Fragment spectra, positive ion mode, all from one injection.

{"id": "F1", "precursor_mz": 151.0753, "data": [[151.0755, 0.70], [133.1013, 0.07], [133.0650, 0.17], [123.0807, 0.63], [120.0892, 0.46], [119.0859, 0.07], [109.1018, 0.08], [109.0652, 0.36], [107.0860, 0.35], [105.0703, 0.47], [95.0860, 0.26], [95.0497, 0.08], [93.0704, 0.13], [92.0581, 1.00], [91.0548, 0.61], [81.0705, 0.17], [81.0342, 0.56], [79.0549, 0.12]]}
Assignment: The ion is C9H11O2+. RT 3.2 min.
Peaks:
  79.0549 = C6H7+
  81.0342 = C5H5O+
  81.0705 = C6H9+
  91.0548 = C7H7+
  93.0704 = C7H9+
  95.0497 = C6H7O+
  95.0860 = C7H11+
  105.0703 = C8H9+
  107.0860 = C8H11+
  109.0652 = C7H9O+
  133.0650 = C9H9O+
  151.0755 = C9H11O2+ (precursor)

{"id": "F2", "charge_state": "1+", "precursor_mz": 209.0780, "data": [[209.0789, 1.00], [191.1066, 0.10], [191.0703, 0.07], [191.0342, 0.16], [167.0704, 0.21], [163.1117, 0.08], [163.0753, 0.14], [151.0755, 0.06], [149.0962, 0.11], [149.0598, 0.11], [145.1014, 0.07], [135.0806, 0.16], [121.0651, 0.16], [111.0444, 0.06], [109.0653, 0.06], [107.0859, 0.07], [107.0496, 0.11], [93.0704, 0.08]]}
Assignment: Small ions: 111.0444 C6H7O2+, 109.0653 C7H9O+, 107.0859 C8H11+, 93.0704 C7H9+. RT 3.2 min.

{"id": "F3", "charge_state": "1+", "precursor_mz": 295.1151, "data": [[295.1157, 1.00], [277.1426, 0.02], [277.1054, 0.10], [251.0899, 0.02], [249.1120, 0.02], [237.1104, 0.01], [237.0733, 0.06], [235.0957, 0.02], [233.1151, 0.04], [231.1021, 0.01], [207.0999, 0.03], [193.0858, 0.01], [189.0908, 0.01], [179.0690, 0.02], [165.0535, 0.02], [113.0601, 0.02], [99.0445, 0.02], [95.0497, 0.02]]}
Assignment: Ion C13H20NaO6+, likely [M+Na]+ of C13H20O6; structure open. RT 3.3 min.
Peaks:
  95.0497 = C6H7O+
  99.0445 = C5H7O2+
  113.0601 = C6H9O2+
  165.0535 = C7H10NaO3+
  179.0690 = C8H12NaO3+
  189.0908 = C12H13O2+
  193.0858 = C11H13O3+
  207.0999 = C10H16NaO3+
  233.1151 = C12H18NaO3+
  237.0733 = C10H14NaO5+
  237.1104 = C11H18NaO4+
  251.0899 = C11H16NaO5+
  277.1054 = C13H18NaO5+
  295.1157 = C13H20NaO6+ (precursor)

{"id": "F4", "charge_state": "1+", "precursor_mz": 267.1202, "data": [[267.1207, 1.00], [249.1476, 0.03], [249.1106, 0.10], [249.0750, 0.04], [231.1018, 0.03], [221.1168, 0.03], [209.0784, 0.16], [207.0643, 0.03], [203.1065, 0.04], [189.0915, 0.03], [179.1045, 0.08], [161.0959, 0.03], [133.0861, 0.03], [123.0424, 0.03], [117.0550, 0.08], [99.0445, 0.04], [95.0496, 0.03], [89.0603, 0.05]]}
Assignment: Tentative composition C12H20NaO5+. RT 3.3 min.
Peaks:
  89.0603 = C4H9O2+
  95.0496 = C6H7O+
  99.0445 = C5H7O2+
  117.0550 = C5H9O3+
  123.0424 = C5H8NaO2+
  161.0959 = C11H13O+
  179.1045 = C9H16NaO2+
  189.0915 = C12H13O2+
  209.0784 = C9H14NaO4+
  249.1106 = C12H18NaO4+
  267.1207 = C12H20NaO5+ (precursor)

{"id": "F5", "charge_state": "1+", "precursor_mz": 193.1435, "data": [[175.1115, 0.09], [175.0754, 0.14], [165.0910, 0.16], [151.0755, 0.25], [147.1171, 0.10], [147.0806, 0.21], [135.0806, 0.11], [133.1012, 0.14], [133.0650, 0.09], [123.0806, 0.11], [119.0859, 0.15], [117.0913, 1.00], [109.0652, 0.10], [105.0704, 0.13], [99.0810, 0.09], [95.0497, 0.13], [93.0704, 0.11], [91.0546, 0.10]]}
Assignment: Ion C9H21O4+, likely [M+H]+ of C9H20O4; structure open. RT 3.3 min.
Peaks:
  91.0546 = C7H7+
  93.0704 = C7H9+
  95.0497 = C6H7O+
  99.0810 = C6H11O+
  105.0704 = C8H9+
  109.0652 = C7H9O+
  117.0913 = C6H13O2+

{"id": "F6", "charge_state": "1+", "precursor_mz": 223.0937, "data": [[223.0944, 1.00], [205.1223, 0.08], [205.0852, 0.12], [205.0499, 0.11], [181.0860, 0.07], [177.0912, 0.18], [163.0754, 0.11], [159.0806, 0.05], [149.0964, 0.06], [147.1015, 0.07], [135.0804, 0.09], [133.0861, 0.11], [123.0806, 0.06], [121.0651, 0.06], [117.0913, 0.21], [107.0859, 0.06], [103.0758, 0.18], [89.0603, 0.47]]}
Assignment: Tentative composition C10H16NaO4+. RT 3.3 min.
Peaks:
  89.0603 = C4H9O2+
  103.0758 = C5H11O2+
  107.0859 = C8H11+
  117.0913 = C6H13O2+
  121.0651 = C8H9O+
  147.1015 = C7H15O3+
  149.0964 = C10H13O+
  163.0754 = C10H11O2+
  181.0860 = C10H13O3+
  223.0944 = C10H16NaO4+ (precursor)

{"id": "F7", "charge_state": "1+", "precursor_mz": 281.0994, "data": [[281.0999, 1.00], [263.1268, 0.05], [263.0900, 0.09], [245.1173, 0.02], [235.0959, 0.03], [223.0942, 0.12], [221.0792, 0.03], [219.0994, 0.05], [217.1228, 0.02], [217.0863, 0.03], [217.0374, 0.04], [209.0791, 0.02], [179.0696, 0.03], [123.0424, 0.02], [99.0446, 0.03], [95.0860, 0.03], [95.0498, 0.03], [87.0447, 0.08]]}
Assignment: Ion C12H18NaO6+, likely [M+Na]+ of C12H18O6; structure open. RT 3.3 min.
Peaks:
  87.0447 = C4H7O2+
  95.0498 = C6H7O+
  95.0860 = C7H11+
  99.0446 = C5H7O2+
  123.0424 = C5H8NaO2+
  209.0791 = C9H14NaO4+
  219.0994 = C11H16NaO3+
  221.0792 = C10H14NaO4+
  223.0942 = C10H16NaO4+
  263.0900 = C12H16NaO5+
  281.0999 = C12H18NaO6+ (precursor)

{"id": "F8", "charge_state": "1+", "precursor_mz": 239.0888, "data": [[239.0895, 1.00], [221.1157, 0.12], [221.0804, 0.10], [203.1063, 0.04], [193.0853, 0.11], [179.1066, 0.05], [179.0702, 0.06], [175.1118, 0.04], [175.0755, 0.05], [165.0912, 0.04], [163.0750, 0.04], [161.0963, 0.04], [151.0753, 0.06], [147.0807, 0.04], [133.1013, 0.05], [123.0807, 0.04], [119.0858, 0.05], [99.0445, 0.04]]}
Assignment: Ion C10H16NaO5+, likely [M+Na]+ of C10H16O5; structure open. RT 3.3 min.
Peaks:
  99.0445 = C5H7O2+
  119.0858 = C9H11+
  147.0807 = C10H11O+
  151.0753 = C9H11O2+
  163.0750 = C10H11O2+
  165.0912 = C10H13O2+
  179.0702 = C10H11O3+
  239.0895 = C10H16NaO5+ (precursor)

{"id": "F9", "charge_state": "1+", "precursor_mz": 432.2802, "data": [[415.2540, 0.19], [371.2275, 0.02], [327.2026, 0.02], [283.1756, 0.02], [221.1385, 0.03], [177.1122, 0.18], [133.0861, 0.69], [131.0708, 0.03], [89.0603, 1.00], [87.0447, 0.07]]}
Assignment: Likely Nonaethylene glycol, OCCOCCOCCOCCOCCOCCOCCOCCOCCO (C18H38O10, [M+NH4]+). Class: Organooxygen compounds. RT 3.3 min.
Peaks:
  87.0447 = C4H7O2+
  89.0603 = C4H9O2+
  177.1122 = C8H17O4+
  415.2540 = C18H39O10+
Possible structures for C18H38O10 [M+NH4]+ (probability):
  Nonaethylene glycol, OCCOCCOCCOCCOCCOCCOCCOCCOCCO: 0.88
  something else: 0.12

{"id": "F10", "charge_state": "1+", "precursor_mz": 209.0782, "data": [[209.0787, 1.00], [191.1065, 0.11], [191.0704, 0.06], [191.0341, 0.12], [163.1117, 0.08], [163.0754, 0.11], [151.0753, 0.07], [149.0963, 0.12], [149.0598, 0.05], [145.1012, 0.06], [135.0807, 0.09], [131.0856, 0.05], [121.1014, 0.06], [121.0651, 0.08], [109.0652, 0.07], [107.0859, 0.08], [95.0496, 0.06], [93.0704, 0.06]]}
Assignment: Ion C9H14NaO4+, likely [M+Na]+ of C9H14O4; structure open. This ion alone may not settle the call. RT 3.4 min.
Peaks:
  93.0704 = C7H9+
  95.0496 = C6H7O+
  107.0859 = C8H11+
  109.0652 = C7H9O+
  121.0651 = C8H9O+
  149.0598 = C9H9O2+
  151.0753 = C9H11O2+
  209.0787 = C9H14NaO4+ (precursor)

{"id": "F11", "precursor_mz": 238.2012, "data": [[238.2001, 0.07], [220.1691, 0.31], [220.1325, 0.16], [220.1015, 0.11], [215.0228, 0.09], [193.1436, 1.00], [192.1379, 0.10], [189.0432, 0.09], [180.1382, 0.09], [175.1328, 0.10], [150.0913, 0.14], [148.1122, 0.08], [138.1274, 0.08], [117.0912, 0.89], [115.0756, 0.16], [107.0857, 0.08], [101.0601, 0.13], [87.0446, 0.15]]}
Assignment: Ion C11H28NO4+, likely [M+NH4]+ of C11H24O4; structure open. RT 3.4 min.
Peaks:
  87.0446 = C4H7O2+
  101.0601 = C5H9O2+
  107.0857 = C8H11+
  115.0756 = C6H11O2+
  117.0912 = C6H13O2+
  175.1328 = C9H19O3+
  193.1436 = C9H21O4+
  238.2001 = C11H28NO4+ (precursor)

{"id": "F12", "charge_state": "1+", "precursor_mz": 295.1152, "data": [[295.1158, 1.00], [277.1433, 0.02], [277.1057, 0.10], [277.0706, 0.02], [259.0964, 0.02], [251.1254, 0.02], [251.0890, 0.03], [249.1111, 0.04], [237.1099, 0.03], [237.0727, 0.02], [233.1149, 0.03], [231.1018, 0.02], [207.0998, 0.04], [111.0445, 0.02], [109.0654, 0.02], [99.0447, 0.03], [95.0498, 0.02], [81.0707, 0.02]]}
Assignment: Ion C13H20NaO6+, likely [M+Na]+ of C13H20O6; structure open. RT 3.4 min.
Peaks:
  81.0707 = C6H9+
  95.0498 = C6H7O+
  99.0447 = C5H7O2+
  109.0654 = C7H9O+
  111.0445 = C6H7O2+
  207.0998 = C10H16NaO3+
  233.1149 = C12H18NaO3+
  237.1099 = C11H18NaO4+
  249.1111 = C12H18NaO4+
  251.0890 = C11H16NaO5+
  251.1254 = C12H20NaO4+
  277.1057 = C13H18NaO5+
  295.1158 = C13H20NaO6+ (precursor)

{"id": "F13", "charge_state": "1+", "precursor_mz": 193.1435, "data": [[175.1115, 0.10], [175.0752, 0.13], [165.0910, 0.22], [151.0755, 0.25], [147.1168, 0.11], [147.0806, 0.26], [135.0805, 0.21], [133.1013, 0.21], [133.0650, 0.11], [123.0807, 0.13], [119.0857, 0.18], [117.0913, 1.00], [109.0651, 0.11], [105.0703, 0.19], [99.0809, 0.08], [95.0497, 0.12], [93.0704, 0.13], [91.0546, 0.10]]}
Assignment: Ion C9H21O4+, likely [M+H]+ of C9H20O4; structure open. RT 3.4 min.
Peaks:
  91.0546 = C7H7+
  93.0704 = C7H9+
  95.0497 = C6H7O+
  99.0809 = C6H11O+
  105.0703 = C8H9+
  109.0651 = C7H9O+
  117.0913 = C6H13O2+

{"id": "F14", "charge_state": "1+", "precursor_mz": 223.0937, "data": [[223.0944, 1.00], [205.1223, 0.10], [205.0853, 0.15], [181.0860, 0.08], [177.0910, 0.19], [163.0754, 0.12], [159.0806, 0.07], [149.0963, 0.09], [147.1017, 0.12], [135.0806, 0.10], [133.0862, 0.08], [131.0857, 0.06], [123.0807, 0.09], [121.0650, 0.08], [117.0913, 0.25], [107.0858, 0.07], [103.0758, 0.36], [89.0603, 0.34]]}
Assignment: Tentative composition C10H16NaO4+. RT 3.4 min.
Peaks:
  89.0603 = C4H9O2+
  103.0758 = C5H11O2+
  107.0858 = C8H11+
  117.0913 = C6H13O2+
  121.0650 = C8H9O+
  131.0857 = C10H11+
  147.1017 = C7H15O3+
  149.0963 = C10H13O+
  163.0754 = C10H11O2+
  181.0860 = C10H13O3+
  223.0944 = C10H16NaO4+ (precursor)

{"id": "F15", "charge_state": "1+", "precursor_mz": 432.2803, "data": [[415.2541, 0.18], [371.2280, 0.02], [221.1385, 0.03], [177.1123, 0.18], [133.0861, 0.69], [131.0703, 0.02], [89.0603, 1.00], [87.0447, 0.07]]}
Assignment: Likely Nonaethylene glycol, OCCOCCOCCOCCOCCOCCOCCOCCOCCO (C18H38O10, [M+NH4]+). Class: Organooxygen compounds. RT 3.4 min.
Peaks:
  87.0447 = C4H7O2+
  89.0603 = C4H9O2+
  177.1123 = C8H17O4+
  415.2541 = C18H39O10+
Possible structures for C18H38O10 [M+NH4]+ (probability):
  Nonaethylene glycol, OCCOCCOCCOCCOCCOCCOCCOCCOCCO: 0.88
  something else: 0.12

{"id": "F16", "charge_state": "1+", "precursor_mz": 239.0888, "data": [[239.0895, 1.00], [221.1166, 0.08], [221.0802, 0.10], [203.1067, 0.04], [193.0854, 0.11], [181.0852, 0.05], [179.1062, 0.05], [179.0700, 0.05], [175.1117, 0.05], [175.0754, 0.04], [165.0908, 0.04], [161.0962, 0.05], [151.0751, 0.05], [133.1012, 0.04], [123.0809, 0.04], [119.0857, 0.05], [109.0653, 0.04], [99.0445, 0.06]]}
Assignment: Tentative composition C10H16NaO5+. RT 3.4 min.
Peaks:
  99.0445 = C5H7O2+
  109.0653 = C7H9O+
  119.0857 = C9H11+
  151.0751 = C9H11O2+
  165.0908 = C10H13O2+
  179.0700 = C10H11O3+
  239.0895 = C10H16NaO5+ (precursor)

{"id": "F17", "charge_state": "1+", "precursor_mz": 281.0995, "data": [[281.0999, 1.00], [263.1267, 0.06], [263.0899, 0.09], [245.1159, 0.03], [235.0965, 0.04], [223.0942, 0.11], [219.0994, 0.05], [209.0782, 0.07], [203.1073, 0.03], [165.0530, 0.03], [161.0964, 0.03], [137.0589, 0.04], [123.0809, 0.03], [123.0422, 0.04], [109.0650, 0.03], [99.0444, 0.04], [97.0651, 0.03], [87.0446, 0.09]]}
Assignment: Ion C12H18NaO6+, likely [M+Na]+ of C12H18O6; structure open. RT 3.5 min.
Peaks:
  87.0446 = C4H7O2+
  97.0651 = C6H9O+
  99.0444 = C5H7O2+
  109.0650 = C7H9O+
  123.0422 = C5H8NaO2+
  161.0964 = C11H13O+
  165.0530 = C7H10NaO3+
  209.0782 = C9H14NaO4+
  219.0994 = C11H16NaO3+
  223.0942 = C10H16NaO4+
  263.0899 = C12H16NaO5+
  281.0999 = C12H18NaO6+ (precursor)

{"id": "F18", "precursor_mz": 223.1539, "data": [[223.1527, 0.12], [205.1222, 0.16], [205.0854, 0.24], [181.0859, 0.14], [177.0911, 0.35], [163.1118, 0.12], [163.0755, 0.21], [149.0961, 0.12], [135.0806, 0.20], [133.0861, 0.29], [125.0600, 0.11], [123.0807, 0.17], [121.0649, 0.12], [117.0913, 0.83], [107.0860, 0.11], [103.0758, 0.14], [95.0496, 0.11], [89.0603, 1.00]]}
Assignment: Ion C10H23O5+, likely [M+H]+ of C10H22O5; structure open. This spectrum alone may not be enough to confirm it. RT 3.5 min.
Peaks:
  89.0603 = C4H9O2+
  95.0496 = C6H7O+
  103.0758 = C5H11O2+
  107.0860 = C8H11+
  117.0913 = C6H13O2+
  121.0649 = C8H9O+
  125.0600 = C7H9O2+
  223.1527 = C10H23O5+ (precursor)
Possible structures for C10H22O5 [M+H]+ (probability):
  3,6,9,12-Tetraoxatetradecan-1-ol, CCOCCOCCOCCOCCO: 0.41
  something else: 0.59

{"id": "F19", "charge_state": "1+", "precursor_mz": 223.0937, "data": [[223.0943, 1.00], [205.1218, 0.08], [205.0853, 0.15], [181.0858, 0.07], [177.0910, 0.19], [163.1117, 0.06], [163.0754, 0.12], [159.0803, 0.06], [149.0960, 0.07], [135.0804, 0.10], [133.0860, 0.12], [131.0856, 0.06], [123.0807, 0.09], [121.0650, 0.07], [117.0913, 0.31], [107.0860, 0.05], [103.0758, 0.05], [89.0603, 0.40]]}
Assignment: Ion C10H16NaO4+, likely [M+Na]+ of C10H16O4; structure open. A better scan would help confirm this. RT 3.5 min.
Peaks:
  89.0603 = C4H9O2+
  103.0758 = C5H11O2+
  107.0860 = C8H11+
  117.0913 = C6H13O2+
  121.0650 = C8H9O+
  131.0856 = C10H11+
  149.0960 = C10H13O+
  163.0754 = C10H11O2+
  181.0858 = C10H13O3+
  223.0943 = C10H16NaO4+ (precursor)
Possible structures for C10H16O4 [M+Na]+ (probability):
  Camphoric acid, CC1(C(=O)O)CCC(C(=O)O)C1(C)C: 0.08
  something else: 0.92

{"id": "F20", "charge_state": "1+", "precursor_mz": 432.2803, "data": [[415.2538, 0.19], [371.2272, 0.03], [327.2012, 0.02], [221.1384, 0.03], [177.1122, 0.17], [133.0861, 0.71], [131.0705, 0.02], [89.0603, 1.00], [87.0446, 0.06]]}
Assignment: Likely Nonaethylene glycol, OCCOCCOCCOCCOCCOCCOCCOCCOCCO (C18H38O10, [M+NH4]+). Class: Organooxygen compounds. RT 3.5 min.
Peaks:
  87.0446 = C4H7O2+
  89.0603 = C4H9O2+
  177.1122 = C8H17O4+
  415.2538 = C18H39O10+
Possible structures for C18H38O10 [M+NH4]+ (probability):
  Nonaethylene glycol, OCCOCCOCCOCCOCCOCCOCCOCCOCCO: 0.88
  something else: 0.12

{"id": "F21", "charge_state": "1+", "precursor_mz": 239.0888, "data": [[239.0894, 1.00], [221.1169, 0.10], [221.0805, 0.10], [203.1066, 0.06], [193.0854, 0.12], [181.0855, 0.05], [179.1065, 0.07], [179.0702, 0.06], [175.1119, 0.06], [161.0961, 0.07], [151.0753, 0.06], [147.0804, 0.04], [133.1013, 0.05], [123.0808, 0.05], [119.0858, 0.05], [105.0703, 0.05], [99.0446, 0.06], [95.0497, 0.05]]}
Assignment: Ion C10H16NaO5+, likely [M+Na]+ of C10H16O5; structure open. RT 3.5 min.
Peaks:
  95.0497 = C6H7O+
  99.0446 = C5H7O2+
  105.0703 = C8H9+
  119.0858 = C9H11+
  147.0804 = C10H11O+
  151.0753 = C9H11O2+
  179.0702 = C10H11O3+
  181.0855 = C10H13O3+
  239.0894 = C10H16NaO5+ (precursor)

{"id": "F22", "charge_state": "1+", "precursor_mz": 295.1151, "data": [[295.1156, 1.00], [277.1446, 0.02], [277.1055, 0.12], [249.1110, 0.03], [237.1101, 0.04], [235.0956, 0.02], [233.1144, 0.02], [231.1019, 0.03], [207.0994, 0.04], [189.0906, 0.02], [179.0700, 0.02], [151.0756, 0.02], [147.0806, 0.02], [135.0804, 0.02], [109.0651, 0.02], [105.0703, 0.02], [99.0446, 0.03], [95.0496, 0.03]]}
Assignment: Ion C13H20NaO6+, likely [M+Na]+ of C13H20O6; structure open. RT 3.5 min.
Peaks:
  95.0496 = C6H7O+
  99.0446 = C5H7O2+
  105.0703 = C8H9+
  109.0651 = C7H9O+
  147.0806 = C10H11O+
  151.0756 = C9H11O2+
  179.0700 = C10H11O3+
  189.0906 = C12H13O2+
  207.0994 = C10H16NaO3+
  233.1144 = C12H18NaO3+
  237.1101 = C11H18NaO4+
  249.1110 = C12H18NaO4+
  277.1055 = C13H18NaO5+
  295.1156 = C13H20NaO6+ (precursor)

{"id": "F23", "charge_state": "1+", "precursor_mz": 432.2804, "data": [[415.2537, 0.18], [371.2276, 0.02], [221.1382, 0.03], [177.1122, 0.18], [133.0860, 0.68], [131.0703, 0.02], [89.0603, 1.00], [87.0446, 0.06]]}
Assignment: Likely Nonaethylene glycol, OCCOCCOCCOCCOCCOCCOCCOCCOCCO (C18H38O10, [M+NH4]+). Class: Organooxygen compounds. RT 3.6 min.
Peaks:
  87.0446 = C4H7O2+
  89.0603 = C4H9O2+
  177.1122 = C8H17O4+
  415.2537 = C18H39O10+
Possible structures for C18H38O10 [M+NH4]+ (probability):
  Nonaethylene glycol, OCCOCCOCCOCCOCCOCCOCCOCCOCCO: 0.88
  something else: 0.12

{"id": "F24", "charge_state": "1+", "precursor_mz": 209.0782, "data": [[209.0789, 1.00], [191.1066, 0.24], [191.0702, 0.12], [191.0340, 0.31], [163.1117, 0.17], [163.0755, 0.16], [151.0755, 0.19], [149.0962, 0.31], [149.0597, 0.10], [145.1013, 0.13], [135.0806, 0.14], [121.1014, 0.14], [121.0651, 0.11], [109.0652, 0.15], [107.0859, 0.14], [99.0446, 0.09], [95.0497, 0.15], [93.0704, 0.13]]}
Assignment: Ion C9H14NaO4+, likely [M+Na]+ of C9H14O4; structure open. This ion alone may not settle the call. RT 3.7 min.
Peaks:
  93.0704 = C7H9+
  95.0497 = C6H7O+
  99.0446 = C5H7O2+
  107.0859 = C8H11+
  109.0652 = C7H9O+
  121.0651 = C8H9O+
  149.0597 = C9H9O2+
  151.0755 = C9H11O2+
  209.0789 = C9H14NaO4+ (precursor)

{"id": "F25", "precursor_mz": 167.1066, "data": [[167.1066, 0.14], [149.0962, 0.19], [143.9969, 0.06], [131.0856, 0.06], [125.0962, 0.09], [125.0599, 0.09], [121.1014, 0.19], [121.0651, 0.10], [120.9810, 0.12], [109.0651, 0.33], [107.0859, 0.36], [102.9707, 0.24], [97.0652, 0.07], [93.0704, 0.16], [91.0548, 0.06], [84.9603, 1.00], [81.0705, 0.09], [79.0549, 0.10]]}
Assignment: Ion C10H15O2+, likely [M+H]+ of C10H14O2; structure open. RT 3.7 min.

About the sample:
Source given for the study: Lingulodinium
Instrument: Q Exactive
Preparation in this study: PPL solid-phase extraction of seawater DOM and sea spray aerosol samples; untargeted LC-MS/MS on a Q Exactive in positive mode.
Setting: coastal pier, red tide bloom
Method: positive mode
Material: sea spray aerosol (PPL extracted)
Study: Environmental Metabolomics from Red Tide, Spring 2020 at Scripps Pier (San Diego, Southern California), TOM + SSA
Keywords: DOM, TOM, Environmental Metabolomics, Sea Spray Aerosols, Red Tide, Dinoflagelate
